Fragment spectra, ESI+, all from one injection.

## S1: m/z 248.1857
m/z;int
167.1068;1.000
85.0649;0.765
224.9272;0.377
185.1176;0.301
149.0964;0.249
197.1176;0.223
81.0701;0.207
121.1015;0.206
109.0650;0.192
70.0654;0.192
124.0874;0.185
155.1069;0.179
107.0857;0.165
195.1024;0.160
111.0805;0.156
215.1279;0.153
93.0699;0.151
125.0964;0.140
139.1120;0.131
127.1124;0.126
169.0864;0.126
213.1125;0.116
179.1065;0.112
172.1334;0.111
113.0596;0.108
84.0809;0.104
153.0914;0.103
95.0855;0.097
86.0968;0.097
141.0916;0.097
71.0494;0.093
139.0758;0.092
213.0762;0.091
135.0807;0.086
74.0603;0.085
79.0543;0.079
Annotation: Ion C12H26NO4+, likely [M+NH4]+ of C12H22O4; structure open. Observed at 1.1 min.
Peak assignments: 71.0494: C4H7O+ | 79.0543: C6H7+ | 81.0701: C6H9+ | 85.0649: C5H9O+ | 93.0699: C7H9+ | 95.0855: C7H11+ | 107.0857: C8H11+ | 109.0650: C7H9O+ | 111.0805: C7H11O+ | 113.0596: C6H9O2+ | 121.1015: C9H13+ | 125.0964: C8H13O+ | 127.1124: C8H15O+ | 135.0807: C9H11O+ | 139.1120: C9H15O+ | 149.0964: C10H13O+ (C2H13NO3 lost) | 153.0914: C9H13O2+ (C3H13NO2 lost) | 155.1069: C9H15O2+ (C3H11NO2 lost) | 167.1068: C10H15O2+ (C2H11NO2 lost) | 172.1334: C9H18NO2+ (C3H8O2 lost) | 185.1176: C10H17O3+ (C2H9NO lost)

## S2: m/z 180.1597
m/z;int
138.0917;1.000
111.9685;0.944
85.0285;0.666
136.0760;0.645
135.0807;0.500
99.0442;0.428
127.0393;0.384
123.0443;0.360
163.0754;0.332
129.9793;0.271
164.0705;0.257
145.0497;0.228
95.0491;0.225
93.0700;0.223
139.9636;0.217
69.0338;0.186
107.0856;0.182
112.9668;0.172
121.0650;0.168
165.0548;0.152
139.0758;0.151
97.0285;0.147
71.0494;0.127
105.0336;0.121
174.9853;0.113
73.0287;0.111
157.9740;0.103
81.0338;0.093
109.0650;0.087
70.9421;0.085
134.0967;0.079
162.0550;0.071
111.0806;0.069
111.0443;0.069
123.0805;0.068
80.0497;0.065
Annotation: Reads as inorganic or metal-containing ion. A better scan would help confirm this. Observed at 0.9 min.

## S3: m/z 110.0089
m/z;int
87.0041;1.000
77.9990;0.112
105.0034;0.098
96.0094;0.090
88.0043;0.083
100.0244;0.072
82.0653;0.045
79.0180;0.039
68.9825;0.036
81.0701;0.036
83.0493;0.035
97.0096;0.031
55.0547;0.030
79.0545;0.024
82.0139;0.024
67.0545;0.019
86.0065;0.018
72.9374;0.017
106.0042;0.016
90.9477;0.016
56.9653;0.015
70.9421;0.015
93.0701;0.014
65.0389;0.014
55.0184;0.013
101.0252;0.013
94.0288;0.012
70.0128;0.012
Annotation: Likely magnesium adduct ion: MgC3H4NO2+. Observed at 1.1 min.

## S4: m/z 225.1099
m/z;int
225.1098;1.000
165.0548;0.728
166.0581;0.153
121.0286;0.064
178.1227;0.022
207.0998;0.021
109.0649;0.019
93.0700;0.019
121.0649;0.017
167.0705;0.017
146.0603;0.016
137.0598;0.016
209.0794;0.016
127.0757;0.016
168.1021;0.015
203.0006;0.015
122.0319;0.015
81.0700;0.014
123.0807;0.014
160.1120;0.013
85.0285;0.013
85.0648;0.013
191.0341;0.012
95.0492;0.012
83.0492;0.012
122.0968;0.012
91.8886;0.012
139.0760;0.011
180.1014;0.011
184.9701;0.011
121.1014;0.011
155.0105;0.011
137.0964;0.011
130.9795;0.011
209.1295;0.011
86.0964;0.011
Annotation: Ion formula C10H18NaO4+; adduct and structure open. Another ion of the same compound would help confirm this. Observed at 0.8 min.

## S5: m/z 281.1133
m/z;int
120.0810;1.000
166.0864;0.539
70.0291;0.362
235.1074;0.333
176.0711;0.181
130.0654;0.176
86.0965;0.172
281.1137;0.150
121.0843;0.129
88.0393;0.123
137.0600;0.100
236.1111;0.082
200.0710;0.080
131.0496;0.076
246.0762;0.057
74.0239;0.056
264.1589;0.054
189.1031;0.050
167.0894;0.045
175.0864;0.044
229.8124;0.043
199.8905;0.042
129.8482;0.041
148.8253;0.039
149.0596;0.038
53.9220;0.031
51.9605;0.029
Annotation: [M+H]+ of C13H16N2O5; best candidate, uncertain: beta-aspartyl-phenylalanine, NC(CC(=O)NC(Cc1ccccc1)C(=O)O)C(=O)O. Observed at 1.2 min.
Peak assignments: 70.0291: C3H4NO+ | 74.0239: C2H4NO2+ | 86.0965: C5H12N+ | 88.0393: C3H6NO2+ | 120.0810: C8H10N+ | 130.0654: C9H8N+ | 131.0496: C9H7O+ | 137.0600: C8H9O2+ | 166.0864: C9H12NO2+ | 175.0864: C10H11N2O+ | 176.0711: C10H10NO2+ | 189.1031: C11H13N2O+ (C2H4O4 lost) | 200.0710: C12H10NO2+ (CH7NO3 lost) | 235.1074: C12H15N2O3+ (CH2O2 lost) | 246.0762: C13H12NO4+ (H2O + NH3 lost) | 281.1137: C13H17N2O5+ (precursor)
Chance of each structure for C13H16N2O5 [M+H]+: beta-aspartyl-phenylalanine, NC(CC(=O)NC(Cc1ccccc1)C(=O)O)C(=O)O 0.60 | Asp-Phe, NC(CC(=O)O)C(=O)NC(Cc1ccccc1)C(=O)O 0.05 | none of these 0.35

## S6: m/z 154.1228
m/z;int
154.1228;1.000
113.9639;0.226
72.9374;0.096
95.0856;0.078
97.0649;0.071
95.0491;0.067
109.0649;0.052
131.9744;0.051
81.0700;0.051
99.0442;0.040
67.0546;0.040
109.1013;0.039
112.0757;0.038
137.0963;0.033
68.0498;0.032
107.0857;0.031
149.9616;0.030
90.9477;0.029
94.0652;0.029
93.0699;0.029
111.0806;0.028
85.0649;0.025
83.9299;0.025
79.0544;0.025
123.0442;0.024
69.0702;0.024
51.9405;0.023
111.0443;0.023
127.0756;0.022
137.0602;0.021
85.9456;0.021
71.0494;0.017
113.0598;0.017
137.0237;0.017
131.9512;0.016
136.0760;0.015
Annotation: Ion formula C9H16NO+; adduct and structure open. May be an in-source fragment. Observed at 1.2 min.
Peak assignments: 67.0546: C5H7+ (C4H9NO lost) | 68.0498: C4H6N+ (C5H10O lost) | 69.0702: C5H9+ (C4H7NO lost) | 71.0494: C4H7O+ (C5H9N lost) | 79.0544: C6H7+ (C3H9NO lost) | 81.0700: C6H9+ (C3H7NO lost) | 85.0649: C5H9O+ (C4H7N lost) | 93.0699: C7H9+ (C2H7NO lost) | 94.0652: C6H8N+ (C3H8O lost) | 95.0491: C6H7O+ (C3H9N lost) | 95.0856: C7H11+ (C2H5NO lost) | 97.0649: C6H9O+ (C3H7N lost) | 107.0857: C8H11+ (CH5NO lost) | 109.0649: C7H9O+ (C2H7N lost) | 109.1013: C8H13+ (CH3NO lost) | 111.0806: C7H11O+ (C2H5N lost) | 112.0757: C6H10NO+ (C3H6 lost) | 137.0963: C9H13O+ (NH3 lost) | 154.1228: C9H16NO+ (precursor)

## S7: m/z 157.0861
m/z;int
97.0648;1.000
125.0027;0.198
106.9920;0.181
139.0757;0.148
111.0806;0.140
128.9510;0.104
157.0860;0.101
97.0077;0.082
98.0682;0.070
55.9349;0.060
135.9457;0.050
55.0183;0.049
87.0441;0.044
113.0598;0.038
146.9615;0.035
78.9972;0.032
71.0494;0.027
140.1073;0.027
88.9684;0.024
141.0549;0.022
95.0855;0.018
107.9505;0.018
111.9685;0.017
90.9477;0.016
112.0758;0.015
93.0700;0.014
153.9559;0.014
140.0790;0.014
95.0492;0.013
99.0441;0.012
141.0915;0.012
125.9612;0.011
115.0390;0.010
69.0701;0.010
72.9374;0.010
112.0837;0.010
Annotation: Ion C8H13O3+, likely [M+H]+ of C8H12O3; structure open. Observed at 0.8 min.
Peak assignments: 55.0183: C3H3O+ | 87.0441: C4H7O2+ (C4H6O lost) | 97.0648: C6H9O+ (C2H4O2 lost) | 111.0806: C7H11O+ (CH2O2 lost) | 139.0757: C8H11O2+ (H2O lost) | 157.0860: C8H13O3+ (precursor)

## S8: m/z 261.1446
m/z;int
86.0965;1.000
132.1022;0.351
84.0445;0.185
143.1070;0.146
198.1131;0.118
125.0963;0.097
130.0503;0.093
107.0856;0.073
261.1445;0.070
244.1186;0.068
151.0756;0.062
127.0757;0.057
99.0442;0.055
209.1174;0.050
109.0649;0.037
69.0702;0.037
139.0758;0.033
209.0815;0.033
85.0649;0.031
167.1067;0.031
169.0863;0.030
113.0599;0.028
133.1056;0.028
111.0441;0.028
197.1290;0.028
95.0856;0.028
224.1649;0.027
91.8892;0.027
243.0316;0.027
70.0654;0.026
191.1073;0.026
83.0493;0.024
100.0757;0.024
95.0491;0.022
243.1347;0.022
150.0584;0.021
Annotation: Tentatively gamma-Glutamylleucine, CC(C)CC(NC(=O)CCC(N)C(=O)O)C(=O)O or a related isomer (C11H20N2O5, [M+H]+). Class: Carboxylic acids and derivatives. Observed at 1.0 min.
Peak assignments: 84.0445: C4H6NO+ | 86.0965: C5H12N+ | 99.0442: C5H7O2+ | 107.0856: C8H11+ | 125.0963: C8H13O+ | 127.0757: C7H11O2+ | 130.0503: C5H8NO3+ | 132.1022: C6H14NO2+ | 143.1070: C8H15O2+ | 151.0756: C9H11O2+ | 198.1131: C10H16NO3+ (CH5NO2 lost) | 244.1186: C11H18NO5+ (NH3 lost) | 261.1445: C11H21N2O5+ (precursor)
Chance of each structure for C11H20N2O5 [M+H]+: gamma-Glutamylleucine, CC(C)CC(NC(=O)CCC(N)C(=O)O)C(=O)O 0.35 | gamma-Glu-Ile, CCC(C)C(NC(=O)CCC(N)C(=O)O)C(=O)O 0.26 | 2-[[(4S)-4-amino-4-carboxybutanoyl]amino]hexanoic acid, CCCCC(NC(=O)CCC(N)C(=O)O)C(=O)O 0.08 | none of these 0.31

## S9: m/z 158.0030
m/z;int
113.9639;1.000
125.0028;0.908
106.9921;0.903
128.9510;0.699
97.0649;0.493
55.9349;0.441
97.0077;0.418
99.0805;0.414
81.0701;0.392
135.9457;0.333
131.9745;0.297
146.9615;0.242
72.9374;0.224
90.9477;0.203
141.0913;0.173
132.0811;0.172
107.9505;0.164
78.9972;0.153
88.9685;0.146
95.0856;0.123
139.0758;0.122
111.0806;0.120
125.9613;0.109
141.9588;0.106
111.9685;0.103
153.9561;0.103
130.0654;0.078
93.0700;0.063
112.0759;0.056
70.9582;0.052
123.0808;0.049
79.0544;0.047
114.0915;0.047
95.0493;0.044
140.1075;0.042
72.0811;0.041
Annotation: Likely iron adduct ion: FeC5H10O2+. Observed at 1.1 min.

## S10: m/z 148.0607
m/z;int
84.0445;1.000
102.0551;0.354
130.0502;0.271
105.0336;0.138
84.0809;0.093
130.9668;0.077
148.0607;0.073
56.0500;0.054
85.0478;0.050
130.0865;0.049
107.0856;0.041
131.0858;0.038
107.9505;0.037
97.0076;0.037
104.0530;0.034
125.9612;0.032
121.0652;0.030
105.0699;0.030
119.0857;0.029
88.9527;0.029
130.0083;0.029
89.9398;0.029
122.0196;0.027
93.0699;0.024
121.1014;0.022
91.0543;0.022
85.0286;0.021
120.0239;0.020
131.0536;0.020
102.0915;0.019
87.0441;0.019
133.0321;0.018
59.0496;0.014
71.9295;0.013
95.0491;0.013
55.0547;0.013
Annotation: [M+H]+ of C5H9NO4; best candidate, uncertain: glutamic acid, NC(CCC(=O)O)C(=O)O. A better scan would help confirm this. Observed at 1.2 min.
Peak assignments: 56.0500: C3H6N+ (C2H4O4 lost) | 84.0445: C4H6NO+ (CH2O2 + H2O lost) | 102.0551: C4H8NO2+ (CH2O2 lost) | 130.0502: C5H8NO3+ (H2O lost) | 148.0607: C5H10NO4+ (precursor)
Chance of each structure for C5H9NO4 [M+H]+: glutamic acid, NC(CCC(=O)O)C(=O)O 0.54 | none of these 0.46

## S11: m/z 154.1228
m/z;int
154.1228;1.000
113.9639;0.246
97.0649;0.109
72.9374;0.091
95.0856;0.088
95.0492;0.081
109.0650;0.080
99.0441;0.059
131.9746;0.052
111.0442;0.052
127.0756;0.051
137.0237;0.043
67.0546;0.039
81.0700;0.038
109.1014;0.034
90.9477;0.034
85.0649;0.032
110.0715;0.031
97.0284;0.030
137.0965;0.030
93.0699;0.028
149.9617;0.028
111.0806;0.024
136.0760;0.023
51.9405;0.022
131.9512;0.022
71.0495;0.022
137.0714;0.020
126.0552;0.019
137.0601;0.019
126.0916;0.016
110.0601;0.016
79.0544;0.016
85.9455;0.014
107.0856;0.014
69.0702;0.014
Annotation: Ion formula C9H16NO+; adduct and structure open. Observed at 0.9 min.

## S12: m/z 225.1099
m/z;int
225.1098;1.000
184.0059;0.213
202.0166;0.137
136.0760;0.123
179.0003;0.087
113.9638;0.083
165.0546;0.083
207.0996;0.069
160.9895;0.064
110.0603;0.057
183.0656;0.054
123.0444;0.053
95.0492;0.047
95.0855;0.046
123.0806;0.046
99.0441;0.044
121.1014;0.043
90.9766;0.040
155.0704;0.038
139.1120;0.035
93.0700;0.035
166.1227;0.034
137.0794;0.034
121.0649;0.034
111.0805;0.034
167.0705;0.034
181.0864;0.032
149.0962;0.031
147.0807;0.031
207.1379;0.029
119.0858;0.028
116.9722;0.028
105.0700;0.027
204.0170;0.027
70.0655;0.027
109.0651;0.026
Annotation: Mass differences fit H2O to 207.0996. Fragments with one fitting formula: 167.0705 C9H11O3+, 155.0704 C8H11O3+, 139.1120 C9H15O+, 111.0805 C7H11O+, 99.0441 C5H7O2+, 95.0855 C7H11+, 70.0655 C4H8N+. Observed at 1.2 min.

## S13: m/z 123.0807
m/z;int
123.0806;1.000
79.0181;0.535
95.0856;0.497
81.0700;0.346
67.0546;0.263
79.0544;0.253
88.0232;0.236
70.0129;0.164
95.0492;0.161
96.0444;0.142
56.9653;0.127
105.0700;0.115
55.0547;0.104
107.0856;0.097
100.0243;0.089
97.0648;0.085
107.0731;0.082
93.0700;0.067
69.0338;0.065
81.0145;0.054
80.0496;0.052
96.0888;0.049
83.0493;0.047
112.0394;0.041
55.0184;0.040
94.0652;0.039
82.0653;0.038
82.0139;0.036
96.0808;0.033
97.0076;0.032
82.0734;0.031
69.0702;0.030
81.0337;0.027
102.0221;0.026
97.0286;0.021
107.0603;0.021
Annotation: Ion C8H11O+, likely [M+H]+ of C8H10O; structure open. Observed at 1.1 min.
Peak assignments: 55.0184: C3H3O+ (C5H8 lost) | 55.0547: C4H7+ (C4H4O lost) | 67.0546: C5H7+ (C3H4O lost) | 69.0338: C4H5O+ (C4H6 lost) | 69.0702: C5H9+ (C3H2O lost) | 79.0181: C5H3O+ (C3H8 lost) | 79.0544: C6H7+ (C2H4O lost) | 81.0337: C5H5O+ (C3H6 lost) | 81.0700: C6H9+ (C2H2O lost) | 83.0493: C5H7O+ (C3H4 lost) | 93.0700: C7H9+ (CH2O lost) | 95.0492: C6H7O+ (C2H4 lost) | 95.0856: C7H11+ (CO lost) | 97.0648: C6H9O+ (C2H2 lost) | 105.0700: C8H9+ (H2O lost) | 123.0806: C8H11O+ (precursor)

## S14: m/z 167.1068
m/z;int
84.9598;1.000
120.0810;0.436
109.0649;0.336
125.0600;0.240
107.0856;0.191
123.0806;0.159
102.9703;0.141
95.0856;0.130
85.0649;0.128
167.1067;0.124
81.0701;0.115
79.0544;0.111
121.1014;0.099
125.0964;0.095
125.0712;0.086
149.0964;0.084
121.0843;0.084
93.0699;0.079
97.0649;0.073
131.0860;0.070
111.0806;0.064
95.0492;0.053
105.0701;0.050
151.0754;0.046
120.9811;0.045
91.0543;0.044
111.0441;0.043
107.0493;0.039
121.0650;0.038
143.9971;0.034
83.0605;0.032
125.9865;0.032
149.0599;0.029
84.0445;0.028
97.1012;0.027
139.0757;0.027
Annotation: Mass differences fit C3H6 to 125.0600, C2H4O2 to 107.0856. Fragments with one fitting formula: 149.0964 C10H13O+, 125.0964 C8H13O+, 125.0712 C6H9N2O+, 125.0600 C7H9O2+, 123.0806 C8H11O+, 121.1014 C9H13+, 120.0810 C8H10N+, 111.0806 C7H11O+, 109.0649 C7H9O+, 107.0856 C8H11+, 97.0649 C6H9O+, 95.0856 C7H11+, 95.0492 C6H7O+, 93.0699 C7H9+, 85.0649 C5H9O+, 81.0701 C6H9+, 79.0544 C6H7+. Observed at 1.0 min.

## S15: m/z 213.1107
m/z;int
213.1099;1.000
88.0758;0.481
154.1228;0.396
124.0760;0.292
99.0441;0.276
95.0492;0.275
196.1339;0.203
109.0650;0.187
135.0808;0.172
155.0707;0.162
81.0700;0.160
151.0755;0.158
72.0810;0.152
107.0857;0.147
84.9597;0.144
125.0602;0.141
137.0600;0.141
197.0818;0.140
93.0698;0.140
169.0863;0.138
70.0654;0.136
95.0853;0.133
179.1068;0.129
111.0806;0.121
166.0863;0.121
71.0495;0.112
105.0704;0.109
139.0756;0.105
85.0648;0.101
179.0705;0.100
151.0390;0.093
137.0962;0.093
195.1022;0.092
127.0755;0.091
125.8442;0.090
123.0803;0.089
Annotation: Fragments with one fitting formula: 169.0863 C9H13O3+, 155.0707 C8H11O3+, 139.0756 C8H11O2+, 137.0962 C9H13O+, 137.0600 C8H9O2+, 135.0808 C9H11O+, 127.0755 C7H11O2+, 125.0602 C7H9O2+, 123.0803 C8H11O+, 111.0806 C7H11O+, 109.0650 C7H9O+, 107.0857 C8H11+, 105.0704 C8H9+, 99.0441 C5H7O2+, 95.0853 C7H11+, 95.0492 C6H7O+, 93.0698 C7H9+, 88.0758 C4H10NO+, 85.0648 C5H9O+, 81.0700 C6H9+, 72.0810 C4H10N+, 71.0495 C4H7O+, 70.0654 C4H8N+. Observed at 1.1 min.

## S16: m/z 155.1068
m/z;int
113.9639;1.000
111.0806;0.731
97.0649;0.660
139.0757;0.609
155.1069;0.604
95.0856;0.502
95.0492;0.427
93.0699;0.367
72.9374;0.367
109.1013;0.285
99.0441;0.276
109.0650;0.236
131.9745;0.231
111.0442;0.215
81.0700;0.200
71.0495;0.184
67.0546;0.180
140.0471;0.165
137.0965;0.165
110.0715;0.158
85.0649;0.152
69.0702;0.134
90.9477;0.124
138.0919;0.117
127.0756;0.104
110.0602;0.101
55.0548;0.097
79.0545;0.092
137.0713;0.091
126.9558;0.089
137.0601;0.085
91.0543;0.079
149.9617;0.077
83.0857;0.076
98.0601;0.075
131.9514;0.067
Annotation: Ion C9H15O2+, likely [M+H]+ of C9H14O2; structure open. Observed at 1.0 min.
Peak assignments: 55.0548: C4H7+ | 67.0546: C5H7+ (C4H8O2 lost) | 69.0702: C5H9+ (C4H6O2 lost) | 71.0495: C4H7O+ (C5H8O lost) | 79.0545: C6H7+ (C3H8O2 lost) | 81.0700: C6H9+ (C3H6O2 lost) | 83.0857: C6H11+ (C3H4O2 lost) | 85.0649: C5H9O+ (C4H6O lost) | 91.0543: C7H7+ (C2H8O2 lost) | 93.0699: C7H9+ (C2H6O2 lost) | 95.0492: C6H7O+ (C3H8O lost) | 95.0856: C7H11+ (C2H4O2 lost) | 97.0649: C6H9O+ (C3H6O lost) | 99.0441: C5H7O2+ (C4H8 lost) | 109.0650: C7H9O+ (C2H6O lost) | 109.1013: C8H13+ (CH2O2 lost) | 111.0442: C6H7O2+ (C3H8 lost) | 111.0806: C7H11O+ (C2H4O lost) | 127.0756: C7H11O2+ (C2H4 lost) | 137.0965: C9H13O+ (H2O lost) | 139.0757: C8H11O2+ (CH4 lost) | 155.1069: C9H15O2+ (precursor)

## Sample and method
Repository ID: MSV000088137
